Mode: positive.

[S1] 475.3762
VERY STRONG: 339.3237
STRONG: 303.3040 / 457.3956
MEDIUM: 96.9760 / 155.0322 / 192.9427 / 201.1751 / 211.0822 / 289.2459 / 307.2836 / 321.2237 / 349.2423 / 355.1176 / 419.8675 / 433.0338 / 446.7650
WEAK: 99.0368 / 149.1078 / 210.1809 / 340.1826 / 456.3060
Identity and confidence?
Ion formula probably C30H51O4+. Retention 49.3 min.

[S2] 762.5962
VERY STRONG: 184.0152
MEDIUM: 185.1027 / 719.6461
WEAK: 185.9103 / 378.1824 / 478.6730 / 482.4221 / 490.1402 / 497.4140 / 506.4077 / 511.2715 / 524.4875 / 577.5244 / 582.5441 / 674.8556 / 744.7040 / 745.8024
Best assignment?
Tentatively the lipid PC 34:0 (C42H84NO8P, [M+H]+). Retention 56.5 min.
Peaks:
  m/z 184.0152 C7H7NO3P+

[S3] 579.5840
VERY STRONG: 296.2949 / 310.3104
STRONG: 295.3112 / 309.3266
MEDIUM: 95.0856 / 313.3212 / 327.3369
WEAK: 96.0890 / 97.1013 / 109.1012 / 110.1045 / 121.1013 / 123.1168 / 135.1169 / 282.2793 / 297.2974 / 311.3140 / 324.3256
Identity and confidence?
Likely N-[2-(heptadecanoylamino)ethyl]octadecanamide, CCCCCCCCCCCCCCCCCC(=O)NCCNC(=O)CCCCCCCCCCCCCCCC or a close isomer (C37H74N2O2, [M+H]+). Likely class: Fatty Acyls. Retention 60.9 min.
Peaks:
  m/z 95.0856 C7H11+
  m/z 295.3112 C19H39N2+
  m/z 296.2949 C19H38NO+
  m/z 309.3266 C20H41N2+
  m/z 310.3104 C20H40NO+
  m/z 313.3212 C19H41N2O+
  m/z 327.3369 C20H43N2O+
Candidates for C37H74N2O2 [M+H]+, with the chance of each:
  N-[2-(heptadecanoylamino)ethyl]octadecanamide, CCCCCCCCCCCCCCCCCC(=O)NCCNC(=O)CCCCCCCCCCCCCCCC, p=0.74
  not listed, p=0.26

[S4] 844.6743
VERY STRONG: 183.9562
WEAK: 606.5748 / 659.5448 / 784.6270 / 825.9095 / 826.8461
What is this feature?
Ion formula probably C48H95NO8P+. Retention 62.2 min.

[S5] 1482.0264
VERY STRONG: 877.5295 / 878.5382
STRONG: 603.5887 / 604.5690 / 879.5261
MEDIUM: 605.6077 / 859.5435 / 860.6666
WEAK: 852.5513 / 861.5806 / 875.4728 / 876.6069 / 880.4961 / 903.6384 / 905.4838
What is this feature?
Ion formula probably C81H150NaO17P2+. The selected precursor is its M+2 isotope peak. Retention 68.6 min.

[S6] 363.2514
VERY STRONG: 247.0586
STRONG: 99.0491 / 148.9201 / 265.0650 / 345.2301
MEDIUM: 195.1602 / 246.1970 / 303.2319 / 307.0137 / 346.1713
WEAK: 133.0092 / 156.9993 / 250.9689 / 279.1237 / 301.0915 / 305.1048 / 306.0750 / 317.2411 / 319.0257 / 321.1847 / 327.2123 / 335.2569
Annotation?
Ion formula probably C22H35O4+. Some main peaks are unassigned, so the spectrum may be mixed. Retention 75.2 min.

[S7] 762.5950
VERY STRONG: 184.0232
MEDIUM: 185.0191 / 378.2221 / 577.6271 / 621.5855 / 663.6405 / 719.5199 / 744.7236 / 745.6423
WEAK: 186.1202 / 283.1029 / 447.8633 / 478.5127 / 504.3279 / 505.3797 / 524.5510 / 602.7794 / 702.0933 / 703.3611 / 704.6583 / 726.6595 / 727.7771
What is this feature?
Tentatively the lipid PE 37:0 (C42H84NO8P, [M+H]+). Retention 78.8 min.
Peaks:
  m/z 184.0232 C7H6NO5+
  m/z 577.6271 C40H81O+

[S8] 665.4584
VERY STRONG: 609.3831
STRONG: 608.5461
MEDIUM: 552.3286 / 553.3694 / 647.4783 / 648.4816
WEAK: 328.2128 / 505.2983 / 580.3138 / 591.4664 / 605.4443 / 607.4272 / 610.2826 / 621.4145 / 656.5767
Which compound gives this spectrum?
Ion formula probably C42H64O4P+. The selected precursor is its M+2 isotope peak. Retention 87.9 min.

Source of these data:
Organism: Mus musculus
Acquired on: LTQ Orbitrap Velos
Material: brain cortex
Strain: C57BL/6J
Extract: MPLEx chloroform/methanol, lipid phase
Treatment: mock (PBS)
Time: 4 days
Method: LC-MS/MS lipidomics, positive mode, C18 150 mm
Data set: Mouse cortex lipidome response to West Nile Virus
